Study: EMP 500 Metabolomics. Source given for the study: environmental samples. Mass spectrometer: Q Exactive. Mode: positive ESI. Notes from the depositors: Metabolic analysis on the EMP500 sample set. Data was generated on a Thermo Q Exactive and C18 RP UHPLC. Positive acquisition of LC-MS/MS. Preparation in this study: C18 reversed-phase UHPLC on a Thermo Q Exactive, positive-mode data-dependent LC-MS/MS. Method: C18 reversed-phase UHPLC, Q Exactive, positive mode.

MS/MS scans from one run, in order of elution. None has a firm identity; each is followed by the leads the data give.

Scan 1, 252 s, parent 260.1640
tall: 111.044 [C6H7O2+ loss of C10H15N], 94.065 [C6H8N+ loss of C10H14O2], 219.175, 260.168 [C16H22NO2+ (precursor)]
medium: 103.039, 186.091 [C12H12NO+ loss of C4H10O], 204.102 [C12H14NO2+ loss of C4H8], 146.061 [C9H8NO+ loss of C7H14O], 89.024, 213.165, 57.071 [C4H9+], 95.086 [C7H11+ loss of C9H11NO2]
short: 241.159, 71.013 [C3H3O2+ loss of C13H19N], 215.180, 145.101 [C11H13+ loss of C5H9NO2], 157.102, 173.096, 216.093, 81.070, 83.086, 215.145, 171.118, 241.195, 69.070, 112.048, 109.101, 159.117, 56.965, 159.080, 123.117, 119.086, 107.086, 161.133, 61.029, 133.101
-> Ion C16H22NO2+, likely [M+H]+ of C16H21NO2; structure open. Estimated probability 0.72.

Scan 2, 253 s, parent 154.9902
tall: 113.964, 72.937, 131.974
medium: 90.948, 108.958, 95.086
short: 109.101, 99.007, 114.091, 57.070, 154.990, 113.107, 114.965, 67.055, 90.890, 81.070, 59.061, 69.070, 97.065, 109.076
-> Likely inorganic or metal-containing ion. Estimated probability 0.80.

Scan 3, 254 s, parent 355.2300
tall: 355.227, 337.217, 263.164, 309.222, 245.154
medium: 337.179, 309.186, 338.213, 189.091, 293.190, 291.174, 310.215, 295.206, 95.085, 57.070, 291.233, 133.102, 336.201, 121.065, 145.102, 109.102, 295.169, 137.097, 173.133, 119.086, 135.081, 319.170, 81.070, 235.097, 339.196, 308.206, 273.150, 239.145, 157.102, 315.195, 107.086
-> By mass alone: 157.102 C12H13+, 145.102 C11H13+, 137.097 C9H13O+, 135.081 C9H11O+, 133.102 C10H13+, 121.065 C8H9O+, 119.086 C9H11+, 109.102 C8H13+, 107.086 C8H11+, 95.085 C7H11+, 81.070 C6H9+, 57.070 C4H9+.
